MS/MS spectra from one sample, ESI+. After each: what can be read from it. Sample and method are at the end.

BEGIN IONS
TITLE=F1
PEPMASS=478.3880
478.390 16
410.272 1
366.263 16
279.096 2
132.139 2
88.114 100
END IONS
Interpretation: Ion formula probably C29H52NO4+. A better scan would help confirm this. Much of the strong signal is not assigned to this ion. Eluted at 8.9 min.

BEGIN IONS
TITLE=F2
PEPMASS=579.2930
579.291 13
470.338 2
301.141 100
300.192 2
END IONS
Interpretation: The ion is C32H44NaO8+. A better scan would help confirm this. Estimated probability 0.95. Eluted at 9.0 min.
Peak assignments: 301.141 = C16H22NaO4+; 579.291 = precursor

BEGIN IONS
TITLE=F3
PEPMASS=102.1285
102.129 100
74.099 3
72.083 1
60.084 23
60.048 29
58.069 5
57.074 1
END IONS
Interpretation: Ion formula probably C6H16N+. Eluted at 9.5 min.

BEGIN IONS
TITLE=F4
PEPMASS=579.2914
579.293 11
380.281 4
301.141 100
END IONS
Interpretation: Ion formula probably C32H44NaO8+. Estimated probability 0.81. Eluted at 9.6 min.
Peak assignments: 301.141 = C16H22NaO4+; 579.293 = precursor

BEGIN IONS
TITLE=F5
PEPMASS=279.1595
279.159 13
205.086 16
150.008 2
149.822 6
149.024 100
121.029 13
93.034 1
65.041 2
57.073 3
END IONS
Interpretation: Likely Dibutyl phthalate, CCCCOC(=O)c1ccccc1C(=O)OCCCC or a close isomer (C16H22O4, [M+H]+). Likely class: Benzene and substituted derivatives. Estimated probability 0.79. Eluted at 9.6 min.
Peak assignments: 121.029 = C7H5O2+; 149.024 = C8H5O3+; 205.086 = C12H13O3+ (loss of C4H10O); 279.159 = precursor
Structure candidates for C16H22O4 [M+H]+, most likely first: Dibutyl phthalate, CCCCOC(=O)c1ccccc1C(=O)OCCCC: 79%; Diisobutyl phthalate, CC(C)COC(=O)c1ccccc1C(=O)OCC(C)C: 4%; other: 17%

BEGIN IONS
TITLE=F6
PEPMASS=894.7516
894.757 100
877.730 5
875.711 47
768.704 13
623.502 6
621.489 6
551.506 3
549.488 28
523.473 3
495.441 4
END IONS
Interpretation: The ion is C57H100NO6+. Likely class: Glycerolipids. Estimated probability 0.99. Eluted at 10.0 min.
Peak assignments: 495.441 = C31H59O4+; 523.473 = C33H63O4+; 549.488 = C35H65O4+; 551.506 = C35H67O4+; 621.489 = C41H65O4+; 623.502 = C41H67O4+; 877.730 = C57H97O6+ (loss of NH3); 894.757 = precursor

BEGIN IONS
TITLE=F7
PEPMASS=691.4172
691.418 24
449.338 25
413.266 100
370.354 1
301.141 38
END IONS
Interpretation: Ion formula probably C40H60NaO8+. Estimated probability 0.62. Eluted at 10.7 min.
Peak assignments: 301.141 = C16H22NaO4+; 449.338 = C29H46NaO2+; 691.418 = precursor

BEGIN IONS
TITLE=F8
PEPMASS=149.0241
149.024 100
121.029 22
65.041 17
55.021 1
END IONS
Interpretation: Ion formula probably C8H5O3+. Estimated probability 0.54. Eluted at 13.8 min.
Peak assignments: 121.029 = C7H5O2+ (loss of CO); 149.024 = precursor

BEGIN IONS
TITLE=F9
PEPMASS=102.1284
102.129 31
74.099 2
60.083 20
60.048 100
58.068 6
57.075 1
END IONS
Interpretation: Ion formula probably C6H16N+. Much of the strong signal is not assigned to this ion. Eluted at 15.3 min.

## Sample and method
Organism: Mus musculus
Time: 1 year old
Sex: male
Method: QTOF positive mode
Material: retinal tissue
Title: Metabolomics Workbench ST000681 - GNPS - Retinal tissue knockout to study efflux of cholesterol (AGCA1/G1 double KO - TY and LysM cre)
